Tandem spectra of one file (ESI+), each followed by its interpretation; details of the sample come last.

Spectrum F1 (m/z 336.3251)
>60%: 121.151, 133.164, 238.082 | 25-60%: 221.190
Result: Best ion formula, uncertain: C22H42NO+. This scan alone may not settle the call. Much of the strong signal is not assigned to this ion. Retention 30.7 min.

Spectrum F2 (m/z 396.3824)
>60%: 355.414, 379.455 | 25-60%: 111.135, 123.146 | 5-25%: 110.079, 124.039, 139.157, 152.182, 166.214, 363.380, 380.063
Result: Best ion formula, uncertain: C25H50NO2+. This scan alone may not settle the call. Much of the strong signal is not assigned to this ion. Retention 30.7 min.

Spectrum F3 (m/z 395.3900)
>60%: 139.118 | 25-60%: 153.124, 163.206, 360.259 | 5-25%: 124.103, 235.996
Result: Ion formula C26H51O2+; adduct and structure open. This scan alone may not settle the call. Much of the strong signal is not assigned to this ion. Retention 30.8 min.

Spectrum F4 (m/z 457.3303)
>60%: 195.137 [C12H19O2+] | 25-60%: 401.223 | 5-25%: 95.085 [C7H11+], 109.101 [C8H13+], 123.117 [C9H15+], 139.075 [C8H11O2+], 149.132 [C11H17+], 151.147 [C11H19+], 167.143 [C11H19O+], 191.143 [C13H19O+], 247.168 [C16H23O2+], 440.353 | <5%: 97.101, 111.995, 146.027, 149.060 [C9H9O2+], 171.202, 271.130, 283.745, 291.056, 321.814, 355.257, 372.166, 411.404, 447.714
Result: Best ion formula, uncertain: C29H45O4+. This scan alone may not settle the call. (p = 0.62). Retention 30.6 min.

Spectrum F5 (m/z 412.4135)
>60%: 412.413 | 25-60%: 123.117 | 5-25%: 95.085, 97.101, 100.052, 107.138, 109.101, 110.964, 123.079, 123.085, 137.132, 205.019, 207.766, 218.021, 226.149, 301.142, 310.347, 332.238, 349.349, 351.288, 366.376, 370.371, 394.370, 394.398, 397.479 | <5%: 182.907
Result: Best ion formula, uncertain: C26H54NO2+. Retention 30.9 min.

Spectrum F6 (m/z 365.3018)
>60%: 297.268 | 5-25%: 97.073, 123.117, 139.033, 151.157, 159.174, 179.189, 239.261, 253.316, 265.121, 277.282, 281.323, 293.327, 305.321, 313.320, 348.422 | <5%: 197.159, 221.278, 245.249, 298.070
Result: Best ion formula, uncertain: C23H41O3+. This scan alone may not settle the call. Retention 30.8 min.

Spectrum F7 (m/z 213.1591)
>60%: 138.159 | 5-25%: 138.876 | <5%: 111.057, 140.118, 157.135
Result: Ion formula C11H21N2O2+; adduct and structure open. This scan alone may not settle the call. Much of the strong signal is not assigned to this ion. Retention 30.7 min.

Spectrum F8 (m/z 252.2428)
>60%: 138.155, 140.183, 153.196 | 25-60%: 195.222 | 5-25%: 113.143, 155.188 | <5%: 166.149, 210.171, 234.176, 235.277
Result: Ion formula C15H30N3+; adduct and structure open. This scan alone may not settle the call. Much of the strong signal is not assigned to this ion. Retention 30.8 min.

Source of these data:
Sample origin: Homo sapiens
MS platform: LTQ Orbitrap Velos
Run details: material: primary human airway epithelial cells; time: 12 h; method: lipidomics LC-MS/MS positive mode, HSS T3 column, LTQ Orbitrap Velos; treatment: icMERS-CoV infection
Project: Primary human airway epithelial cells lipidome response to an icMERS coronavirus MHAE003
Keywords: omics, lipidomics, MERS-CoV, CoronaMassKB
